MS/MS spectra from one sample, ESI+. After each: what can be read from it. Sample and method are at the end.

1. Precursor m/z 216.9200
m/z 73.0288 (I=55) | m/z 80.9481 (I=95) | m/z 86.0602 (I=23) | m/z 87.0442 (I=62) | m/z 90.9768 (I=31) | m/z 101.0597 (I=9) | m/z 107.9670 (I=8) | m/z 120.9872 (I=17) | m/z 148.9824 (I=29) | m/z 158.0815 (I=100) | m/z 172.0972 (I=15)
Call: Unassigned. Elutes at 396 s.

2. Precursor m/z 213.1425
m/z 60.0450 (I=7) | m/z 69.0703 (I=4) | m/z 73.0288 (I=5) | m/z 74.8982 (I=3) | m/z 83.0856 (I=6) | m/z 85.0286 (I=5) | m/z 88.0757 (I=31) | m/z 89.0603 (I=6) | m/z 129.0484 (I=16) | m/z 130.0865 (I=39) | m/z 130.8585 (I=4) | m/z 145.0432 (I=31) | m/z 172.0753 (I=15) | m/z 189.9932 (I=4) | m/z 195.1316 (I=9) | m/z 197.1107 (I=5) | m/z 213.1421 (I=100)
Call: Neutral losses: H2O to 195.1316. Low-mass fragments fit 83.0856 C6H11+, 69.0703 C5H9+. Elutes at 396 s.

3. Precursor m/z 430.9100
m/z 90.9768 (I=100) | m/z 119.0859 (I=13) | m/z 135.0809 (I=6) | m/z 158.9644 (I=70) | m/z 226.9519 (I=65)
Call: Likely inorganic or metal-containing ion. (p = 0.80). Elutes at 397 s.

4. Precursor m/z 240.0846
m/z 62.9823 (I=4) | m/z 73.0287 (I=5) = C3H5O2+ | m/z 86.0601 (I=4) = C4H8NO+ | m/z 87.0442 (I=71) = C4H7O2+ | m/z 89.0598 (I=6) = C4H9O2+ | m/z 158.0815 (I=27) = C7H12NO3+ | m/z 172.0971 (I=100) = C8H14NO3+ | m/z 173.1001 (I=9) | m/z 240.0844 (I=12) = C9H15NNaO5+ precursor
Call: Ion C9H15NNaO5+, likely [M+Na]+ of C9H15NO5; structure open. Another ion of the same compound would help confirm this. (p = 0.77). Elutes at 401 s.

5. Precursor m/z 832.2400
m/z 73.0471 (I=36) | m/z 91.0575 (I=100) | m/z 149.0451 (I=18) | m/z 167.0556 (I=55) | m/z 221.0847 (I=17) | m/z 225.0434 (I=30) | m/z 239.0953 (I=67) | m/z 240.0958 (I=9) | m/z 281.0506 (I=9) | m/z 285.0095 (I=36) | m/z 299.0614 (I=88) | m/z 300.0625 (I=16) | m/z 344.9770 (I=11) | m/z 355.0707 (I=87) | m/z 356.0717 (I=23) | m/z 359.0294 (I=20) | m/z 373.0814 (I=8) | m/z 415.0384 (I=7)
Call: Likely siloxane background ion. (p = 0.95). Elutes at 402 s.

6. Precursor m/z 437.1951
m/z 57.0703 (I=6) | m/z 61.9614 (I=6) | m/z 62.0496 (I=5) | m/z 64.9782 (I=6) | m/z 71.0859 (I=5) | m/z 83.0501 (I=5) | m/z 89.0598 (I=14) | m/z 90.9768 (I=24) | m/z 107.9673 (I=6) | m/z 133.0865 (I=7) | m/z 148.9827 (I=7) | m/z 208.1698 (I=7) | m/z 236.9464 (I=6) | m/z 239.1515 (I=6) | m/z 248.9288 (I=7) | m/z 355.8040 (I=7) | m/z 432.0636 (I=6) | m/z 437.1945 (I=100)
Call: Low-mass fragments fit 133.0865 C6H13O3+, 89.0598 C4H9O2+, 71.0859 C5H11+, 57.0703 C4H9+. Often a marker: 133.0865 (polyethylene glycol unit), 89.0598 (polyethylene glycol unit); isomers are possible. Elutes at 402 s.

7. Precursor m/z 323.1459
m/z 59.0496 (I=2) = C3H7O+ | m/z 87.0442 (I=10) = C4H7O2+ | m/z 90.9769 (I=2) | m/z 113.0957 (I=1) = C7H13O+ | m/z 127.9090 (I=1) | m/z 161.1334 (I=1) = C12H17+ | m/z 169.9600 (I=2) | m/z 172.0970 (I=8) | m/z 251.1255 (I=10) = C12H20NaO4+ | m/z 254.1005 (I=3) | m/z 255.0585 (I=4) | m/z 287.2359 (I=2) | m/z 295.1578 (I=1) | m/z 323.1468 (I=100) = C15H24NaO6+ precursor
Call: Ion C15H24NaO6+, likely [M+Na]+ of C15H24O6; structure open. Another ion of the same compound would help confirm this. (p = 0.70). Elutes at 403 s.

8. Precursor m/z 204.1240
m/z 73.0288 (I=13) = C3H5O2+ | m/z 86.0602 (I=4) | m/z 87.0443 (I=100) = C4H7O2+ | m/z 88.0474 (I=5) | m/z 90.9767 (I=6) | m/z 101.0598 (I=5) = C5H9O2+ | m/z 135.0033 (I=5) | m/z 144.1023 (I=23) = C7H14NO2+ | m/z 149.0238 (I=4) | m/z 158.0814 (I=14) = C7H12NO3+ | m/z 162.9984 (I=4) | m/z 204.1242 (I=14) = C9H18NO4+ precursor
Call: Ion formula probably C9H18NO4+. (p = 0.74). Elutes at 404 s.

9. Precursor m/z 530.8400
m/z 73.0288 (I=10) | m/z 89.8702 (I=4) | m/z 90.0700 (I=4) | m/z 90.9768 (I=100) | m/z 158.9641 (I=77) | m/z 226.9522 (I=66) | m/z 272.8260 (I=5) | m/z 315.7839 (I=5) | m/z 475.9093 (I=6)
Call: Reads as salt cluster ion (C5H9O12Cl2Na7K+). (p = 0.85). Elutes at 404 s.

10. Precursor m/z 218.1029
m/z 73.0288 (I=71) = C3H5O2+ | m/z 80.9481 (I=86) | m/z 82.9451 (I=65) | m/z 86.0603 (I=24) = C4H8NO+ | m/z 87.0443 (I=89) = C4H7O2+ | m/z 88.0477 (I=6) | m/z 90.9768 (I=43) | m/z 101.0600 (I=18) = C5H9O2+ | m/z 120.9874 (I=15) | m/z 144.1021 (I=6) = C7H14NO2+ | m/z 148.9825 (I=32) | m/z 158.0815 (I=100) = C7H12NO3+ | m/z 159.0854 (I=11) | m/z 172.0974 (I=16) = C8H14NO3+
Call: Ion C9H16NO5+, likely [M+H]+ of C9H15NO5; structure open. (p = 0.82). Elutes at 405 s.
Structure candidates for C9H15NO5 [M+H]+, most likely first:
  2-[2-acetyloxyethyl(formyl)amino]ethyl acetate, CC(=O)OCCN(C=O)CCOC(C)=O 11%
  something else 89%

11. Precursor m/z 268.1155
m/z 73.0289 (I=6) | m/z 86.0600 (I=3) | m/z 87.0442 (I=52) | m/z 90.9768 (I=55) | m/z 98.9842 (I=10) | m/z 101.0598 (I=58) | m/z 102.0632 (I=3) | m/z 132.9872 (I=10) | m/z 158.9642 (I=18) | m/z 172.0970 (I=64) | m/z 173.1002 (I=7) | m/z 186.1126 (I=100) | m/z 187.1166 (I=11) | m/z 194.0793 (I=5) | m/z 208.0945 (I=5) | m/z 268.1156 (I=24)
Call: Low-mass fragments fit 101.0598 C5H9O2+, 87.0442 C4H7O2+, 73.0289 C3H5O2+. Elutes at 405 s.

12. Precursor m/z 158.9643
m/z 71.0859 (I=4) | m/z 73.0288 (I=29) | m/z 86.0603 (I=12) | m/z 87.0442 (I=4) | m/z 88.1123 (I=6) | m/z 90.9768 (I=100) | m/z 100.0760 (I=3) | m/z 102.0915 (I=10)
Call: No annotation. Elutes at 406 s.

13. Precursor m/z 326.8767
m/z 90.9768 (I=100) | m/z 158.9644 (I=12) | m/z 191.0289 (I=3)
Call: Likely inorganic or metal-containing ion. (p = 0.80). Elutes at 406 s.

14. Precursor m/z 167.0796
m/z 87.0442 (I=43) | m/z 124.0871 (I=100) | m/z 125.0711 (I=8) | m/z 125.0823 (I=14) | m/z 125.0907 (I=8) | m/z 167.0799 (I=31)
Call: Low-mass fragments fit 125.0823 C5H9N4+, 125.0711 C6H9N2O+, 87.0442 C4H7O2+. Elutes at 408 s.

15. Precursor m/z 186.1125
m/z 57.0340 (I=4) | m/z 60.0449 (I=7) = C2H6NO+ | m/z 87.0442 (I=21) = C4H7O2+ | m/z 88.0217 (I=4) | m/z 101.0599 (I=100) = C5H9O2+ | m/z 102.0632 (I=5) | m/z 103.9557 (I=4) | m/z 114.9565 (I=3) | m/z 116.1073 (I=8) = C6H14NO+ | m/z 117.9799 (I=3) | m/z 121.9664 (I=29) | m/z 126.0915 (I=4) | m/z 144.9825 (I=7) | m/z 186.1133 (I=29) = C9H16NO3+ precursor
Call: Ion formula probably C9H16NO3+. (p = 0.63). Elutes at 411 s.

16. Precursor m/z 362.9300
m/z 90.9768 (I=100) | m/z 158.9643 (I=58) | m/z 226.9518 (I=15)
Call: Reads as salt cluster ion (C2H9O10SNa6+). (p = 0.97). Elutes at 412 s.

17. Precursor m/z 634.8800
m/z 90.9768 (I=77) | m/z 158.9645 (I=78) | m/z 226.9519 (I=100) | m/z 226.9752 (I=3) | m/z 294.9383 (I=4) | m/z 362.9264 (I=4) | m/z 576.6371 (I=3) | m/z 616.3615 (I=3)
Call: Likely inorganic or metal-containing ion. (p = 0.80). Elutes at 412 s.

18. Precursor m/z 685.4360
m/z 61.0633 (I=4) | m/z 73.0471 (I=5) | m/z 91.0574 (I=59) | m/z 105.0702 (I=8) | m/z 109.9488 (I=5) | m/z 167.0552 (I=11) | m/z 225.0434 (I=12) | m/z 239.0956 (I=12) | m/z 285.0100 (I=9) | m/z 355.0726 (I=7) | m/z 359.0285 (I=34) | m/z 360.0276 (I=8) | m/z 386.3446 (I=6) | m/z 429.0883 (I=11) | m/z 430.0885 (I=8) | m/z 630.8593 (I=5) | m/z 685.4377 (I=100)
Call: Likely siloxane background ion. (p = 0.95). Elutes at 413 s.

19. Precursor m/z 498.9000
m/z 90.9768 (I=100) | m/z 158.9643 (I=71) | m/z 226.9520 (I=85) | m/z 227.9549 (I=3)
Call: Reads as salt cluster ion (C7H3O10F6Na6+). (p = 0.96). Elutes at 413 s.

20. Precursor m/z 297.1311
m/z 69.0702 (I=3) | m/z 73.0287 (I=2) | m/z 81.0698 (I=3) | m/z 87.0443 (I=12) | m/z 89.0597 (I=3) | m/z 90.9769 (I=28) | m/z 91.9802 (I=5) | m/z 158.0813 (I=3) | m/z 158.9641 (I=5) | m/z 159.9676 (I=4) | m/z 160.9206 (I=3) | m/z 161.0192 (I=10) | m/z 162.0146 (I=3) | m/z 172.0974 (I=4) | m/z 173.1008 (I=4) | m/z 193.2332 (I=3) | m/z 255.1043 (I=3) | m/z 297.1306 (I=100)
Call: Ion formula probably C13H22NaO6+. This spectrum alone may not be enough to confirm it. Elutes at 416 s.

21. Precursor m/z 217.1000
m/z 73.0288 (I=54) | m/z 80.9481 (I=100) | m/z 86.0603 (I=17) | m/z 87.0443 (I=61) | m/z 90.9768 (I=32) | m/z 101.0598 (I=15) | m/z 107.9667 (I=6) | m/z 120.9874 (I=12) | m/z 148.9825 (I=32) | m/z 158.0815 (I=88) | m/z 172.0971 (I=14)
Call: Low-mass fragments fit 87.0443 C4H7O2+, 86.0603 C4H8NO+, 73.0288 C3H5O2+. Elutes at 416 s.

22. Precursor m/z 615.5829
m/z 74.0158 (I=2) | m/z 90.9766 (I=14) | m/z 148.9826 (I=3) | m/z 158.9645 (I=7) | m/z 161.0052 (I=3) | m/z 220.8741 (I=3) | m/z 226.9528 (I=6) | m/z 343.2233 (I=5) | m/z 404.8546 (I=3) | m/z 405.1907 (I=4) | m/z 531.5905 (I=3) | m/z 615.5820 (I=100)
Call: The ion is C38H76N2NaO2+. Another ion of the same compound would help confirm this. Elutes at 418 s.

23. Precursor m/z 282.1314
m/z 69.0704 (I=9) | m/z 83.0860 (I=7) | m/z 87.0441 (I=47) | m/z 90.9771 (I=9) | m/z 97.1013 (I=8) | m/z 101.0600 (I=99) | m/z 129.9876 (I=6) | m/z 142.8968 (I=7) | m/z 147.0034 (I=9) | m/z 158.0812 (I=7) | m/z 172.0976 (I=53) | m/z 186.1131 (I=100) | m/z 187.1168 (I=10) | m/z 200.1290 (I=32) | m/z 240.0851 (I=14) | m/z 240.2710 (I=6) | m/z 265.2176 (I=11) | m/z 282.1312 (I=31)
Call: Neutral losses: C3H6 to 240.0851. Low-mass fragments fit 172.0976 C8H14NO3+, 101.0600 C5H9O2+, 97.1013 C7H13+, 87.0441 C4H7O2+, 83.0860 C6H11+, 69.0704 C5H9+. Ranked ion formulas (unconfirmed): C12H21NNaO5+ 0.12. Elutes at 419 s.

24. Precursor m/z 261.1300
m/z 59.9830 (I=3) | m/z 73.0289 (I=5) = C3H5O2+ | m/z 87.0441 (I=58) = C4H7O2+ | m/z 89.8796 (I=3) | m/z 90.9769 (I=5) | m/z 101.0595 (I=26) = C5H9O2+ | m/z 107.9670 (I=18) | m/z 119.0382 (I=3) | m/z 186.1126 (I=17) | m/z 200.1285 (I=6) | m/z 240.0297 (I=4) | m/z 261.1306 (I=100) = C10H22NaO6+ precursor
Call: Tentatively pentaethylene glycol, OCCOCCOCCOCCOCCO (C10H22O6, [M+Na]+). Another ion of the same compound would help confirm this. (p = 0.70). Elutes at 420 s.

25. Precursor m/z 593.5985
m/z 90.9770 (I=4) | m/z 309.3257 (I=29) = C20H41N2+ | m/z 310.3096 (I=100) = C20H40NO+ | m/z 311.3126 (I=21) | m/z 327.3368 (I=26) = C20H43N2O+ | m/z 475.8920 (I=4) | m/z 568.0527 (I=4)
Call: [M+H]+ of C38H76N2O2; probably CCCCCCCCCCCCCCCCCC(=O)NCCNC(=O)CCCCCCCCCCCCCCCCC or a near isomer. (p = 0.75). Elutes at 420 s.
Structure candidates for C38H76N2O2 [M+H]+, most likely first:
  CCCCCCCCCCCCCCCCCC(=O)NCCNC(=O)CCCCCCCCCCCCCCCCC 75%
  something else 25%

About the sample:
Mass spectrometer: Q Exactive
Run details: method: C18 reverse phase, positive ESI, Q Exactive; run type: blank
Accession: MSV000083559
